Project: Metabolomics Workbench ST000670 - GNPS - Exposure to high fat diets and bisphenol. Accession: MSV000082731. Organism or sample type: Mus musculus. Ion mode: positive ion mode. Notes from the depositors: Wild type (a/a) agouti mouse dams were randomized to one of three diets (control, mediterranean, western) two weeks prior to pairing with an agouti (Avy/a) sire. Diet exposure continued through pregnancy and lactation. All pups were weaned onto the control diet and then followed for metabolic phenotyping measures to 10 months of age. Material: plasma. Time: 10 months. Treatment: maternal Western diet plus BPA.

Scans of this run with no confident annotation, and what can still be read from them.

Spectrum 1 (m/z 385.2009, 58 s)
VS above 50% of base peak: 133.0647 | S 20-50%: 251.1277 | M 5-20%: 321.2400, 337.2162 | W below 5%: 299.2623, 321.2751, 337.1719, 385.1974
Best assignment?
C23H29O5+; most likely C23H28O5 as [M+H]+. No structure assigned. Confidence 0.84.
Peak assignments: 133.0647 = C9H9O+; 251.1277 = C14H19O4+ (C9H10O lost); 385.1974 = precursor

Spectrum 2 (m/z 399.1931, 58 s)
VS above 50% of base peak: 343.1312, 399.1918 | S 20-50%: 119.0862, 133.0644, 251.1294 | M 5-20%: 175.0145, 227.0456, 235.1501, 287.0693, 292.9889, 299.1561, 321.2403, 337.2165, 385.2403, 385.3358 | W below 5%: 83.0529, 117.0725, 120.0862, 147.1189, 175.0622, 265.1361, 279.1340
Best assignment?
Mass differences fit C4H8 to 343.1312. Low-mass fragments fit 119.0862 C9H11+. No formula scored well. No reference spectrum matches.

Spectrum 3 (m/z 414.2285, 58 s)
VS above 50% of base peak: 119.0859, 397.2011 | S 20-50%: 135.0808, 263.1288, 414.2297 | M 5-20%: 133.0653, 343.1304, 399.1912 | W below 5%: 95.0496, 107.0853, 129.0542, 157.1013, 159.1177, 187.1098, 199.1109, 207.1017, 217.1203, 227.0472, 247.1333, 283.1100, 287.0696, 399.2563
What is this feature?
C24H32NO5+; most likely C24H28O5 as [M+NH4]+. No structure assigned. Confidence 0.86.
Peak assignments: 119.0859 = C9H11+; 133.0653 = C9H9O+; 135.0808 = C9H11O+; 247.1333 = C15H19O3+ (C9H13NO2 lost); 263.1288 = C15H19O4+ (C9H13NO lost); 397.2011 = C24H29O5+ (NH3 lost); 414.2297 = precursor

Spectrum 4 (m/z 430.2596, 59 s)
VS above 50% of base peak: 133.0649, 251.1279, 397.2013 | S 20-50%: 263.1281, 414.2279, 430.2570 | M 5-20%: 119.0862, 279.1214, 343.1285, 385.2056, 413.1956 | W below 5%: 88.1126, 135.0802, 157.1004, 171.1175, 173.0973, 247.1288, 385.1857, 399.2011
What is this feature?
Low-mass fragments fit 119.0862 C9H11+. Formula candidates: C25H36NO5+ 0.44. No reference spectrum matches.

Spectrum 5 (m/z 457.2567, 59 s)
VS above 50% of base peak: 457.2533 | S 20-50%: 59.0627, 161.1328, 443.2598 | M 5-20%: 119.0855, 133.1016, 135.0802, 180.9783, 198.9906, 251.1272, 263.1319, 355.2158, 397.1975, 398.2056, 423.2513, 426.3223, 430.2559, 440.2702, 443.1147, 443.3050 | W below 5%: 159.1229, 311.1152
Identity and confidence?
Low-mass fragments fit 161.1328 C12H17+, 133.1016 C10H13+, 119.0855 C9H11+. No formula scored well. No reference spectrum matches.

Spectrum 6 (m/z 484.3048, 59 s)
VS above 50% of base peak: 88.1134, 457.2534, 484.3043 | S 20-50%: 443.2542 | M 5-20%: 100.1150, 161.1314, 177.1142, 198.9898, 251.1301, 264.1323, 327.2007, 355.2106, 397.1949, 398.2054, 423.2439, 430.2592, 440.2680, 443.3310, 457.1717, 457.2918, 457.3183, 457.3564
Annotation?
Best ion formula, uncertain: C29H42NO5+. This spectrum alone may not be enough to confirm it.

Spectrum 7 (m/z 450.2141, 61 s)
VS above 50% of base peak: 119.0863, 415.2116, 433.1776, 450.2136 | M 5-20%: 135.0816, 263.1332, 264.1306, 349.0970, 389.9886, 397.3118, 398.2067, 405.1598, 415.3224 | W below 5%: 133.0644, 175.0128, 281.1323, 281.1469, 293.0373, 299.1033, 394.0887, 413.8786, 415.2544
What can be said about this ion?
Low-mass fragments fit 135.0816 C9H11O+, 119.0863 C9H11+. No formula scored well. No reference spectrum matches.

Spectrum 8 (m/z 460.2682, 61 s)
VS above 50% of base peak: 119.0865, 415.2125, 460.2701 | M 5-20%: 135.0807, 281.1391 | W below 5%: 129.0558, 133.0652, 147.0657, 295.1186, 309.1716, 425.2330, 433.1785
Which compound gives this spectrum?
Best ion formula, uncertain: C26H38NO6+. Confidence 0.59.
Peak assignments: 119.0865 = C9H11+; 135.0807 = C9H11O+; 281.1391 = C15H21O5+ (C11H17NO lost); 415.2125 = C24H31O6+ (C2H7N lost); 425.2330 = C26H33O5+ (H2O + NH3 lost); 460.2701 = precursor
